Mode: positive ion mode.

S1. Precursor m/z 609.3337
124.075,10% [C7H10NO+] 164.075,5% 166.094,3% 180.103,100% [C10H14NO2+] 181.105,11% 182.086,6% 202.086,3% 235.118,4% 273.029,3% 287.136,3% 303.173,47% [C22H23O+] 304.175,7% 305.158,3% 347.163,5% [C23H23O3+] 379.163,3% 484.241,3% 485.253,3% 551.924,3% 589.299,4% 593.281,3%.
Assignment: C33H45N4O7+; most likely C33H44N4O7 as [M+H]+. No structure assigned. Eluted at 4.7 min.
Structure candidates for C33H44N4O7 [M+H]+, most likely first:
CCC1=C(C)C(Cc2[nH]c(Cc3[nH]c(CC4NC(=O)C(C)=C4CCO)c(C)c3CCC(=O)O)c(CCC(=O)O)c2C)NC1=O, p=30%
CC=C1C(=O)NC(Cc2[nH]c(Cc3[nH]c(=CC4NC(=O)C(C)C4CC)c(=CO)c3CCC(=O)O)c(CCC(=O)O)c2C)C1C, p=4%
CCC1C(=O)NC(Cc2[nH]c(Cc3[nH]c(C=C4NC(=O)C(C)C4CC)c(C)c3CCC(=O)O)c(CCC(=O)O)c2C)C1=CO, p=4%
none of these, p=62%

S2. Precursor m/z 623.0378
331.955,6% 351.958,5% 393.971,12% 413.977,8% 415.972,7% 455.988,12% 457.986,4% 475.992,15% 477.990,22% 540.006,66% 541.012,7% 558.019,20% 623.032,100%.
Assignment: Likely inorganic or metal-containing ion. This scan alone may not settle the call. Eluted at 4.8 min.

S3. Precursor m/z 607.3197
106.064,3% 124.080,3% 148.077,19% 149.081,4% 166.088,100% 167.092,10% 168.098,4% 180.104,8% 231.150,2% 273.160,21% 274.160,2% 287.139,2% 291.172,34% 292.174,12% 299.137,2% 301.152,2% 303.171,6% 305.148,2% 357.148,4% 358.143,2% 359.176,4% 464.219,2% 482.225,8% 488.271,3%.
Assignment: C33H43N4O7+; most likely C33H42N4O7 as [M+H]+. No structure assigned. Some main peaks are unassigned, so the spectrum may be mixed. Eluted at 5.1 min.

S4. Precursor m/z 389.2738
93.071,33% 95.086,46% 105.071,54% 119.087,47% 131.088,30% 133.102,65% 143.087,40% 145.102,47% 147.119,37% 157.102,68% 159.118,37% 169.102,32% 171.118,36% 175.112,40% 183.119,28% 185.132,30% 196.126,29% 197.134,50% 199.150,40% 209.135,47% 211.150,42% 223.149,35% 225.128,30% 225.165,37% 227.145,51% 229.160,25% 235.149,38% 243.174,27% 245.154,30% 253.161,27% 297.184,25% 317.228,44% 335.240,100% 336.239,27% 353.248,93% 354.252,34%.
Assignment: Tentative composition C24H37O4+. This scan alone may not settle the call. Eluted at 5.2 min.

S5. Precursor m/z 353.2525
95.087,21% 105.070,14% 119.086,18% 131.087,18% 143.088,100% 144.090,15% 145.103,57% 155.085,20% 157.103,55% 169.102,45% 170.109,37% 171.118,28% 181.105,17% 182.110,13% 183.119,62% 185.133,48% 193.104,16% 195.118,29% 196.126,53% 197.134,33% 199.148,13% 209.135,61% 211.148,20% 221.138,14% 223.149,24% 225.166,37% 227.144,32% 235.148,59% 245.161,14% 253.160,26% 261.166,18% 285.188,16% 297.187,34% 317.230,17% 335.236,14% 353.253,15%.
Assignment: Composition C24H33O2+; not identified further. Eluted at 5.2 min.

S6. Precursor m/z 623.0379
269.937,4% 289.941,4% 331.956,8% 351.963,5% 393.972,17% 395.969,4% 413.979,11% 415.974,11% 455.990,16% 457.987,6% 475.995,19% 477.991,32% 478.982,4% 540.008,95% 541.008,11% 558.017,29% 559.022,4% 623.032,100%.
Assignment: Likely inorganic or metal-containing ion. This scan alone may not settle the call. Eluted at 5.3 min.

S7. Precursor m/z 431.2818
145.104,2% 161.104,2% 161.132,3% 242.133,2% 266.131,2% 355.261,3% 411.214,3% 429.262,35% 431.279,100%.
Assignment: Tentative composition C24H40NaO5+. This ion alone may not settle the call. Eluted at 5.5 min.

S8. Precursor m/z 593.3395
124.076,8% [C7H10NO+] 180.103,100% [C10H14NO2+] 181.106,11% 303.172,61% 304.175,14% 305.178,3% 343.167,15% 344.173,10% [C22H22N3O+] 345.172,3% 468.248,10% 469.253,3%.
Assignment: Tentatively Urobilinogen, CCC1=C(C)C(Cc2[nH]c(Cc3[nH]c(CC4NC(=O)C(C)=C4CC)c(C)c3CCC(=O)O)c(CCC(=O)O)c2C)NC1=O (C33H44N4O6, [M+H]+). This scan alone may not settle the call. Eluted at 5.7 min.
Structure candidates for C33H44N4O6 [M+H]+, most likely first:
Urobilinogen, CCC1=C(C)C(Cc2[nH]c(Cc3[nH]c(CC4NC(=O)C(C)=C4CC)c(C)c3CCC(=O)O)c(CCC(=O)O)c2C)NC1=O, p=50%
CCC1=C(C)C(Cc2[nH]c(Cc3[nH]c(CC4NC(=O)C(CC)=C4C)c(C)c3CCC(=O)O)c(CCC(=O)O)c2C)NC1=O, p=5%
none of these, p=45%

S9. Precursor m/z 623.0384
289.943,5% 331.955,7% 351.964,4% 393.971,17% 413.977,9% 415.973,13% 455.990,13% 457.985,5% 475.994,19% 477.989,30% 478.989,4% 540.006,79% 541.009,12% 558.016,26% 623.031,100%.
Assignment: Likely inorganic or metal-containing ion. This scan alone may not settle the call. Eluted at 5.8 min.

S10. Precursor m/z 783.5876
135.118,5% [C10H15+] 162.114,2% 181.119,3% 337.251,5% [C24H33O+] 339.269,15% [C24H35O+] 340.266,2% 355.266,24% 356.267,5% 357.279,100% [C24H37O2+] 358.280,15% 359.287,5% 373.274,30% [C24H37O3+] 374.274,9% 375.288,7% [C24H39O3+] 376.292,3% 391.285,12% [C24H39O4+].
Assignment: Tentatively CC(CCC(=O)O)C1CCC2C3C(O)CC4CC(OC(=O)CCC(C)C5CCC6C7C(O)CC8CC(O)CCC8(C)C7CC(O)C56C)CCC4(C)C3CCC12C or a related isomer (C48H78O8, [M+H]+). Eluted at 5.9 min.
Structure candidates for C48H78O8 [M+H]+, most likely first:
CC(CCC(=O)O)C1CCC2C3C(O)CC4CC(OC(=O)CCC(C)C5CCC6C7C(O)CC8CC(O)CCC8(C)C7CC(O)C56C)CCC4(C)C3CCC12C, p=38%
CC(CCC(=O)OC1CCC2(C)C(C1)CC(O)C1C2CC(O)C2(C)C(C(C)CCC(=O)O)CCC12)C1CCC2C3CCC4CC(O)CCC4(C)C3CC(O)C12C, p=10%
CC(CCC(=O)OC1CCC2(C)C(C1)CC(O)C1C2CC(O)C2(C)C(C(C)CCC(=O)O)CCC12)C1CCC2C3C(O)CC4CC(O)CCC4(C)C3CCC12C, p=7%
none of these, p=45%

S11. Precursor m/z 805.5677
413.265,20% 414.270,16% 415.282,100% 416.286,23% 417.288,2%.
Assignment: Tentative composition C48H78NaO8+. Eluted at 5.9 min.
Structure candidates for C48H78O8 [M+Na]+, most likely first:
CC(CCC(=O)OC1CCC2(C)C(C1)CC(O)C1C2CC(O)C2(C)C(C(C)CCC(=O)O)CCC12)C1CCC2C3CCC4CC(O)CCC4(C)C3CC(O)C12C, p=13%
CC(CCC(=O)OC1CCC2(C)C(C1)CC(O)C1C2CC(O)C2(C)C(C(C)CCC(=O)O)CCC12)C1CCC2C3C(O)CC4CC(O)CCC4(C)C3CCC12C, p=11%
none of these, p=76%

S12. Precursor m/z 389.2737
81.070,12% [C6H9+] 93.071,13% [C7H9+] 95.085,9% [C7H11+] 105.071,21% 107.086,13% [C8H11+] 109.102,10% [C8H13+] 119.086,29% [C9H11+] 121.102,11% [C9H13+] 133.101,20% [C10H13+] 143.088,9% 145.103,57% 147.118,100% 148.122,11% 155.087,11% 157.103,22% 159.118,20% 161.132,17% [C12H17+] 165.127,10% [C11H17O+] 171.117,12% [C13H15+] 173.134,14% 183.118,8% [C14H15+] 185.133,14% [C14H17+] 187.149,10% [C14H19+] 197.134,17% 198.139,12% 199.149,36% [C15H19+] 209.133,10% [C16H17+] 211.151,18% 213.164,38% [C16H21+] 214.171,10% 225.165,11% [C17H21+] 307.241,27% [C23H31+ (loss of CH6O4)] 325.253,69% [C23H33O+ (loss of CH2O2 + H2O)] 326.255,20% 335.238,25% [C24H31O+ (loss of 3 H2O)] 353.249,20% [C24H33O2+ (loss of 2 H2O)].
Assignment: Composition C24H37O4+; not identified further. Class: Steroids and steroid derivatives. Eluted at 6.1 min.

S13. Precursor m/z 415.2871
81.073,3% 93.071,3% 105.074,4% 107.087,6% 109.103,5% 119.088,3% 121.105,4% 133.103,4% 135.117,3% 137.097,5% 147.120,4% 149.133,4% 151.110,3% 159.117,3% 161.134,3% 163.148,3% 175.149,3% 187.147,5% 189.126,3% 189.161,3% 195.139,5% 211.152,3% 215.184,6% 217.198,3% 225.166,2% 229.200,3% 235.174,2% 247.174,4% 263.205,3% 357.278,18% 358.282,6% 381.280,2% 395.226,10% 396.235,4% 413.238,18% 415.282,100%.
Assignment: Composition C24H40NaO4+; not identified further. This scan alone may not settle the call. Eluted at 6.3 min.

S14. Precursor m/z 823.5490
203.034,6% [C11H7O4+] 382.284,5% 413.274,5% 415.292,7% [C25H44KO2+] 429.233,20% [C24H38KO4+] 430.240,12% 431.251,10% 432.246,7% 433.249,4% 435.247,34% 436.252,9% 437.197,7% 437.268,11% 447.242,67% [C31H36K+] 448.253,18% 449.258,16% [C31H38K+] 450.270,11% 465.253,8% 466.260,5% 467.272,14% 607.862,5% 626.379,5% 626.419,5% 626.889,7% 627.387,5% 747.626,5% 819.512,7% 820.503,17% 821.527,80% 823.540,100% [C48H80KO8+ precursor].
Assignment: Tentative composition C48H80KO8+. This ion alone may not settle the call. Eluted at 6.3 min.

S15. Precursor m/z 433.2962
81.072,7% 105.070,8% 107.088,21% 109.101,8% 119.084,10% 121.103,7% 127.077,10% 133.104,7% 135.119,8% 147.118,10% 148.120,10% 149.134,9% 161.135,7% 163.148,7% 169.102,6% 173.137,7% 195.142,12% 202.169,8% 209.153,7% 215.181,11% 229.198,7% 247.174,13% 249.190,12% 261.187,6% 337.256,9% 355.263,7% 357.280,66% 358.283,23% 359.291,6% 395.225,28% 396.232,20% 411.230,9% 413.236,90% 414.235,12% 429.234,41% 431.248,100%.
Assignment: Tentative composition C24H42NaO5+. This ion alone may not settle the call. Some main peaks are unassigned, so the spectrum may be mixed. Eluted at 6.3 min.

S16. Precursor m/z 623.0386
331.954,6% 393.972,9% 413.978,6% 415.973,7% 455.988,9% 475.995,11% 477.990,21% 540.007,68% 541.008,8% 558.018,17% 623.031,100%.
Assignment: Likely inorganic or metal-containing ion. This scan alone may not settle the call. Eluted at 6.4 min.

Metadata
Organism: Homo sapiens
Acquired on: maXis
Preparation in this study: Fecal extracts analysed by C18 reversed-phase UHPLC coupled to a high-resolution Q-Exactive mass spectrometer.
Study design: Untargeted metabolomics of human fecal samples from people with inflammatory bowel disease (Crohn's disease, ulcerative colitis) and healthy people, to relate metabolite profiles to disease group and severity. Runs include extraction blanks, no-injection blanks and standard mixes.
Clinical group: Crohn's disease
Material: feces
Data set: IBD Severity Part 2 Human Samples
Tags: Human, IBD, Fecal, Serum
